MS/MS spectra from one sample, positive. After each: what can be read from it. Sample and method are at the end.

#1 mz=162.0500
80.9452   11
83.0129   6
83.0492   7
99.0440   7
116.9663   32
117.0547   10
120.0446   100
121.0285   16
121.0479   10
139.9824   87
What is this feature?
No confident formula. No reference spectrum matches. It comes off at 1.3 min.

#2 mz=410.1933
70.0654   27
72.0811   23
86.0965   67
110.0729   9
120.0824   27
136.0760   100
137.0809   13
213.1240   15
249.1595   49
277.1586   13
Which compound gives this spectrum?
Likely formula C19H27N3O7 ([M+H]+, ion C19H28N3O7+). (p = 0.96). It comes off at 1.3 min.
Structure candidates for C19H27N3O7 [M+H]+, most likely first: Leu-Tyr-Asp, CC(C)CC(N)C(=O)NC(Cc1ccc(O)cc1)C(=O)NC(CC(=O)O)C(=O)O: 0.25; Ile-Tyr-Asp, CCC(C)C(N)C(=O)NC(Cc1ccc(O)cc1)C(=O)NC(CC(=O)O)C(=O)O: 0.06; none of these: 0.69
Assigned peaks: m/z 277.1586 C18H19N3+•; m/z 249.1595 C14H21N2O2+; m/z 213.1240 C10H17N2O3+; m/z 136.0760 C8H10NO+; m/z 86.0965 C5H12N+; m/z 72.0811 C4H10N+; m/z 70.0654 C4H8N+

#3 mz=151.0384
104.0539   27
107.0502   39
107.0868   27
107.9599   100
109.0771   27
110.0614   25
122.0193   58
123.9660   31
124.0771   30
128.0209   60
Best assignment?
Small ions: 107.0502 C7H7O+. No confident formula. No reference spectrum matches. It comes off at 1.4 min.

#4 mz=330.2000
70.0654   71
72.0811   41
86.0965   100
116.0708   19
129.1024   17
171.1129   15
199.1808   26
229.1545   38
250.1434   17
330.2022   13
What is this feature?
Likely formula C15H27N3O5 ([M+H]+, ion C15H28N3O5+). A better scan would help confirm this. (p = 0.72). It comes off at 1.4 min.
Assigned peaks: m/z 330.2022 C15H28N3O5+ precursor; m/z 250.1434 C14H20NO3+; m/z 229.1545 C11H21N2O3+; m/z 199.1808 C11H23N2O+; m/z 171.1129 C8H15N2O2+; m/z 129.1024 C6H13N2O+; m/z 116.0708 C5H10NO2+; m/z 86.0965 C5H12N+; m/z 72.0811 C4H10N+; m/z 70.0654 C4H8N+

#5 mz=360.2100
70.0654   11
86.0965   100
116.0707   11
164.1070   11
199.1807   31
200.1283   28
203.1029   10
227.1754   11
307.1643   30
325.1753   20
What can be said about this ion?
[M+H]+ of C16H29N3O6; a weak lead is Leu-Leu-Asp, CC(C)CC(N)C(=O)NC(CC(C)C)C(=O)NC(CC(=O)O)C(=O)O or something close to it. (p = 0.51). It comes off at 1.4 min.
Structure candidates for C16H29N3O6 [M+H]+, most likely first: Leu-Leu-Asp, CC(C)CC(N)C(=O)NC(CC(C)C)C(=O)NC(CC(=O)O)C(=O)O: 0.30; Leu-Ile-Asp, CCC(C)C(NC(=O)C(N)CC(C)C)C(=O)NC(CC(=O)O)C(=O)O: 0.07; Ile-Leu-Asp, CCC(C)C(N)C(=O)NC(CC(C)C)C(=O)NC(CC(=O)O)C(=O)O: 0.05; Ile-Ile-Asp, CCC(C)C(N)C(=O)NC(C(=O)NC(CC(=O)O)C(=O)O)C(C)CC: 0.05; none of these: 0.53
Assigned peaks: m/z 325.1753 C16H25N2O5+; m/z 307.1643 C16H23N2O4+; m/z 227.1754 C12H23N2O2+; m/z 203.1029 C8H15N2O4+; m/z 200.1283 C10H18NO3+; m/z 199.1807 C11H23N2O+; m/z 164.1070 C10H14NO+; m/z 116.0707 C5H10NO2+; m/z 86.0965 C5H12N+; m/z 70.0654 C4H8N+

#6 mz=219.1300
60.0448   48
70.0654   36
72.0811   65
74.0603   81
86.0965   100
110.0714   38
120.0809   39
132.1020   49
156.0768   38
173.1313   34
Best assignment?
No confident formula. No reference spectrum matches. It comes off at 1.3 min.

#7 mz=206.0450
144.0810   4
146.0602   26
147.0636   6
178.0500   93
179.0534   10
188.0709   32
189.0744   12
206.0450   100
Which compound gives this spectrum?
Likely xanthurenic acid, O=C(O)c1cc(O)c2cccc(O)c2n1 (C10H7NO4, [M+H]+). (p = 0.75). It comes off at 1.4 min.
Structure candidates for C10H7NO4 [M+H]+, most likely first: xanthurenic acid, O=C(O)c1cc(O)c2cccc(O)c2n1: 0.75; none of these: 0.25
Assigned peaks: m/z 206.0450 C10H8NO4+ precursor; m/z 178.0500 C9H8NO3+

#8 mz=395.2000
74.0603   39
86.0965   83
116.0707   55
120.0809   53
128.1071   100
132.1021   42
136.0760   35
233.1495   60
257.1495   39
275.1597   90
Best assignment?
Best ion formula, uncertain: C16H31N2O9+. (p = 0.64). It comes off at 1.4 min.
Assigned peaks: m/z 275.1597 C12H23N2O5+; m/z 257.1495 C12H21N2O4+; m/z 233.1495 C10H21N2O4+; m/z 136.0760 C8H10NO+; m/z 132.1021 C6H14NO2+; m/z 128.1071 C7H14NO+; m/z 120.0809 C8H10N+; m/z 116.0707 C5H10NO2+; m/z 86.0965 C5H12N+; m/z 74.0603 C3H8NO+

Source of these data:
Organism: Mus musculus
Instrument: Q Exactive
Sample: genotype: Ldlr knockout; medium: high-fat diet; health: healthy; treatment: air (control); time: age 14 weeks; method: RPLC positive mode Q Exactive; material: feces
Study: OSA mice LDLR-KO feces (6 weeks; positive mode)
